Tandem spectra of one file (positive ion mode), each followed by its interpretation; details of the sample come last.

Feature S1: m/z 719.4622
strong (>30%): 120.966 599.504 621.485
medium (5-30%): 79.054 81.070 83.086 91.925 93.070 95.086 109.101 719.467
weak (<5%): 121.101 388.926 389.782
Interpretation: Ion formula probably C39H69NaO8P+. tR 378 s.
Assigned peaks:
- 79.054 = C6H7+
- 81.070 = C6H9+
- 83.086 = C6H11+
- 93.070 = C7H9+
- 95.086 = C7H11+
- 109.101 = C8H13+
- 121.101 = C9H13+
- 599.504 = C37H68NaO4+
- 621.485 = C39H66NaO4+
- 719.467 = C39H69NaO8P+ (precursor)

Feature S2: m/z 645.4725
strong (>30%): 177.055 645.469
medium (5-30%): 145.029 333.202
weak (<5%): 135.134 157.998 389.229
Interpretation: Ion formula probably C39H65O7+. This scan alone may not settle the call. tR 379 s.
Assigned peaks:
- 145.029 = C9H5O2+
- 177.055 = C10H9O3+
- 645.469 = C39H65O7+ (precursor)

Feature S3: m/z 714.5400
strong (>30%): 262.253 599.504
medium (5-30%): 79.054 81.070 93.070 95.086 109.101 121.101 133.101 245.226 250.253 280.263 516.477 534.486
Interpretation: Low-mass fragments fit 133.101 C10H13+, 121.101 C9H13+, 109.101 C8H13+, 95.086 C7H11+, 93.070 C7H9+, 81.070 C6H9+, 79.054 C6H7+. Ranked ion formulas (unconfirmed): C40H77NO7P+, score 0.30. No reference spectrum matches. tR 380 s.

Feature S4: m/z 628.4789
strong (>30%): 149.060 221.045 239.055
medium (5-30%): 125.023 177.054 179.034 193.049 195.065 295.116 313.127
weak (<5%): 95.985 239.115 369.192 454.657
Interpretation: Ion formula probably C35H66NO8+. tR 381 s.
Assigned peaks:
- 125.023 = C6H5O3+
- 149.060 = C9H9O2+
- 177.054 = C10H9O3+
- 179.034 = C9H7O4+
- 193.049 = C10H9O4+
- 195.065 = C10H11O4+
- 221.045 = C11H9O5+
- 239.055 = C11H11O6+
- 313.127 = C15H21O7+

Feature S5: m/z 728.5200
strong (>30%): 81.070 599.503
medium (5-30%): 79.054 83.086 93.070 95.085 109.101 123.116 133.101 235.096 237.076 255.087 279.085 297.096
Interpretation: [M+NH4]+ of C40H71O8P; a weak lead is CCCCCC=CCC=CCCCCCCCC(=O)OCC(COP(=O)(O)OC)OC(=O)CCCCCCCC=CCC=CCCCCC or something close to it. tR 383 s.
Assigned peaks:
- 79.054 = C6H7+
- 81.070 = C6H9+
- 83.086 = C6H11+
- 93.070 = C7H9+
- 95.085 = C7H11+
- 109.101 = C8H13+
- 123.116 = C9H15+
- 133.101 = C10H13+
- 235.096 = C13H15O4+
- 237.076 = C12H13O5+
- 599.503 = C39H67O4+
Ranked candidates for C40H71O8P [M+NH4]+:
- CCCCCC=CCC=CCCCCCCCC(=O)OCC(COP(=O)(O)OC)OC(=O)CCCCCCCC=CCC=CCCCCC (70%)
- CCC=CCC=CCC=CCCCCCCCCCC(=O)OC(COC(=O)CCCCCCCC=CCCCCCC)COP(=O)(O)OC (3%)
- none of these (27%)

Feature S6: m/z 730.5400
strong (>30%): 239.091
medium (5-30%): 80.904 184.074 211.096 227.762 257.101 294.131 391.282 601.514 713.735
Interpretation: Ion formula probably C40H77NO8P+. Class: Glycerophospholipids. This scan alone may not settle the call. tR 389 s.
Assigned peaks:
- 184.074 = C5H15NO4P+
- 211.096 = C11H15O4+
- 239.091 = C12H15O5+

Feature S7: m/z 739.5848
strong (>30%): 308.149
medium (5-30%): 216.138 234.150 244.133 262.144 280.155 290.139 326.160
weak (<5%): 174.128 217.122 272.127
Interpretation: Ranked ion formulas (unconfirmed): C42H79N2O8+, score 0.36. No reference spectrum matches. tR 393 s.

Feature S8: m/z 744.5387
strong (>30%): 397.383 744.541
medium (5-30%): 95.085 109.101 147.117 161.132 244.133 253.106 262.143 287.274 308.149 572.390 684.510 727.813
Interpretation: Low-mass fragments fit 161.132 C12H17+, 147.117 C11H15+, 109.101 C8H13+, 95.085 C7H11+. No formula scored well. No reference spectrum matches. tR 393 s.

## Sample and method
Organism: Zea mays, Bacillus subtilis
MS platform: Q-Exactive
Preparation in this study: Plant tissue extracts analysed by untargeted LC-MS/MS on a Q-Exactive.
Sample metadata: material: root; time: time point T1
Study: Corn Time Laps II
